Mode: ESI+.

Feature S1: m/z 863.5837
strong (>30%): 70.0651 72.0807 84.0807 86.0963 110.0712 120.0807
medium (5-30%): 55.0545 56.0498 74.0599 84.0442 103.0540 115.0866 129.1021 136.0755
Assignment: Low-mass fragments fit 136.0755 C8H10NO+, 129.1021 C6H13N2O+, 120.0807 C8H10N+, 115.0866 C5H11N2O+, 110.0712 C5H8N3+, 103.0540 C8H7+, 86.0963 C5H12N+, 84.0807 C5H10N+, 84.0442 C4H6NO+, 74.0599 C3H8NO+, 72.0807 C4H10N+, 70.0651 C4H8N+, 56.0498 C3H6N+, 55.0545 C4H7+. Possible markers: 120.0807 (phenylalanine immonium), 110.0712 (histidine immonium), 86.0963 (leucine or isoleucine immonium). Formula: undetermined. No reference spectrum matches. RT 319 s.

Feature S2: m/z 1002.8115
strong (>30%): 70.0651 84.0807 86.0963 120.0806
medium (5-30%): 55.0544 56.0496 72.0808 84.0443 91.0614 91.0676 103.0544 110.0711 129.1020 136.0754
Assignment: Low-mass fragments fit 136.0754 C8H10NO+, 129.1020 C6H13N2O+, 120.0806 C8H10N+, 110.0711 C5H8N3+, 103.0544 C8H7+, 86.0963 C5H12N+, 84.0807 C5H10N+, 84.0443 C4H6NO+, 72.0808 C4H10N+, 70.0651 C4H8N+, 56.0496 C3H6N+, 55.0544 C4H7+. Possible markers: 120.0806 (phenylalanine immonium), 110.0711 (histidine immonium), 86.0963 (leucine or isoleucine immonium). Formula: undetermined. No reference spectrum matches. RT 320 s.

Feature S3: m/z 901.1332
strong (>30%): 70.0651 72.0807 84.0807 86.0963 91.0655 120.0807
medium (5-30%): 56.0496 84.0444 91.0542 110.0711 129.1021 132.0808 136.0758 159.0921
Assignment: Low-mass fragments fit 136.0758 C8H10NO+, 132.0808 C9H10N+, 129.1021 C6H13N2O+, 120.0807 C8H10N+, 110.0711 C5H8N3+, 91.0542 C7H7+, 86.0963 C5H12N+, 84.0807 C5H10N+, 84.0444 C4H6NO+, 72.0807 C4H10N+, 70.0651 C4H8N+, 56.0496 C3H6N+. Possible markers: 136.0758 (tyrosine immonium), 120.0807 (phenylalanine immonium), 110.0711 (histidine immonium). Formula: undetermined. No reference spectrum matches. RT 324 s.

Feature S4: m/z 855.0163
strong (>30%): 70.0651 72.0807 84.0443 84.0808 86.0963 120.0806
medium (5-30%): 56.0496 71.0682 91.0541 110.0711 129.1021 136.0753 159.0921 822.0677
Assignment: Low-mass fragments fit 159.0921 C10H11N2+, 136.0753 C8H10NO+, 129.1021 C6H13N2O+, 120.0806 C8H10N+, 110.0711 C5H8N3+, 91.0541 C7H7+, 86.0963 C5H12N+, 84.0808 C5H10N+, 84.0443 C4H6NO+, 72.0807 C4H10N+, 70.0651 C4H8N+, 56.0496 C3H6N+. Possible markers: 136.0753 (tyrosine immonium), 120.0806 (phenylalanine immonium), 110.0711 (histidine immonium). Formula: undetermined. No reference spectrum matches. RT 325 s.

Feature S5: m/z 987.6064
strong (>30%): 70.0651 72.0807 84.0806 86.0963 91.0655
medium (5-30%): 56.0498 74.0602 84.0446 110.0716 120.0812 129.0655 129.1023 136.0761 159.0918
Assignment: Low-mass fragments fit 159.0918 C10H11N2+, 136.0761 C8H10NO+, 129.1023 C6H13N2O+, 129.0655 C5H9N2O2+, 120.0812 C8H10N+, 86.0963 C5H12N+, 84.0806 C5H10N+, 84.0446 C4H6NO+, 74.0602 C3H8NO+, 72.0807 C4H10N+, 70.0651 C4H8N+, 56.0498 C3H6N+. Possible markers: 136.0761 (tyrosine immonium), 120.0812 (phenylalanine immonium), 86.0963 (leucine or isoleucine immonium). Formula: undetermined. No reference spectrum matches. RT 326 s.

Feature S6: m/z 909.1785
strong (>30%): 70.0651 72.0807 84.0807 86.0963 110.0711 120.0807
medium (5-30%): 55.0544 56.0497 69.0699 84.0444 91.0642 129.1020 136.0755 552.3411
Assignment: Low-mass fragments fit 136.0755 C8H10NO+, 129.1020 C6H13N2O+, 120.0807 C8H10N+, 110.0711 C5H8N3+, 86.0963 C5H12N+, 84.0807 C5H10N+, 84.0444 C4H6NO+, 72.0807 C4H10N+, 70.0651 C4H8N+, 69.0699 C5H9+, 56.0497 C3H6N+, 55.0544 C4H7+. Possible markers: 120.0807 (phenylalanine immonium), 110.0711 (histidine immonium), 86.0963 (leucine or isoleucine immonium). Formula: undetermined. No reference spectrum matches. RT 330 s.

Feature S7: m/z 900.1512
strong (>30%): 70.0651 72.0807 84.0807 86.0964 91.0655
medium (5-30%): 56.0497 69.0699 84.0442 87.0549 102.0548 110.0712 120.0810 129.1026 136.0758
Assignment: Low-mass fragments fit 136.0758 C8H10NO+, 129.1026 C6H13N2O+, 120.0810 C8H10N+, 110.0712 C5H8N3+, 102.0548 C4H8NO2+, 87.0549 C3H7N2O+, 86.0964 C5H12N+, 84.0807 C5H10N+, 84.0442 C4H6NO+, 72.0807 C4H10N+, 70.0651 C4H8N+, 69.0699 C5H9+, 56.0497 C3H6N+. Possible markers: 136.0758 (tyrosine immonium), 120.0810 (phenylalanine immonium), 110.0712 (histidine immonium). Formula: undetermined. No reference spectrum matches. RT 334 s.

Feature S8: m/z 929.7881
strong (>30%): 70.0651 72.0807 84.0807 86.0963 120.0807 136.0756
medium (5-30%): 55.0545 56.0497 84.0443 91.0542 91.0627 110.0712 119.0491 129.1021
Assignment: Low-mass fragments fit 136.0756 C8H10NO+, 129.1021 C6H13N2O+, 120.0807 C8H10N+, 110.0712 C5H8N3+, 91.0542 C7H7+, 86.0963 C5H12N+, 84.0807 C5H10N+, 84.0443 C4H6NO+, 72.0807 C4H10N+, 70.0651 C4H8N+, 56.0497 C3H6N+, 55.0545 C4H7+. Possible markers: 136.0756 (tyrosine immonium), 120.0807 (phenylalanine immonium), 110.0712 (histidine immonium). Formula: undetermined. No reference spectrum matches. RT 334 s.

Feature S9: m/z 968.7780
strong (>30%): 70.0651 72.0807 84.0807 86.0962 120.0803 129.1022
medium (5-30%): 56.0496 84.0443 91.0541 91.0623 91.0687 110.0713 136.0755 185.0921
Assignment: Low-mass fragments fit 136.0755 C8H10NO+, 129.1022 C6H13N2O+, 120.0803 C8H10N+, 110.0713 C5H8N3+, 91.0541 C7H7+, 86.0962 C5H12N+, 84.0807 C5H10N+, 84.0443 C4H6NO+, 72.0807 C4H10N+, 70.0651 C4H8N+, 56.0496 C3H6N+. Possible markers: 136.0755 (tyrosine immonium), 120.0803 (phenylalanine immonium), 110.0713 (histidine immonium). Formula: undetermined. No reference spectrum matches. RT 337 s.

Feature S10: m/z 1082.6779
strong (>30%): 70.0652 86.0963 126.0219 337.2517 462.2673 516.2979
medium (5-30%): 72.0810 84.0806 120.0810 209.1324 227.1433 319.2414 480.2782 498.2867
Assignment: Low-mass fragments fit 120.0810 C8H10N+, 86.0963 C5H12N+, 84.0806 C5H10N+, 72.0810 C4H10N+, 70.0652 C4H8N+. Possible markers: 120.0810 (phenylalanine immonium), 86.0963 (leucine or isoleucine immonium), 84.0806 (lysine or pipecolate immonium). Formula: undetermined. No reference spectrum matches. RT 338 s.

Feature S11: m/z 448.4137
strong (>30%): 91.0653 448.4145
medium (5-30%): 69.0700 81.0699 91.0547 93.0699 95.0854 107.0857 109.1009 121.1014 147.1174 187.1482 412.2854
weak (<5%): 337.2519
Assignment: Low-mass fragments fit 121.1014 C9H13+, 109.1009 C8H13+, 107.0857 C8H11+, 95.0854 C7H11+, 93.0699 C7H9+, 91.0547 C7H7+, 81.0699 C6H9+, 69.0700 C5H9+. Possible markers: 91.0547 (benzyl or tropylium). Formula: undetermined. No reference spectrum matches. RT 341 s.

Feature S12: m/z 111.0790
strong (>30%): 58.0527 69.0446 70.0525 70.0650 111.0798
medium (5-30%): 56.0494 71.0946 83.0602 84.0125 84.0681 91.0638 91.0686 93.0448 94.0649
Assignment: Low-mass fragments fit 83.0602 C4H7N2+, 70.0650 C4H8N+, 69.0446 C3H5N2+, 56.0494 C3H6N+. Possible markers: 70.0650 (proline immonium). Formula: undetermined. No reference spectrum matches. RT 539 s.

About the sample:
Species: Mus musculus
Acquired on: Q Exactive
Extract: 70% methanol
Genotype: wild type
Material: liver
Project: BAAT knockout mouse metabolome
Accession: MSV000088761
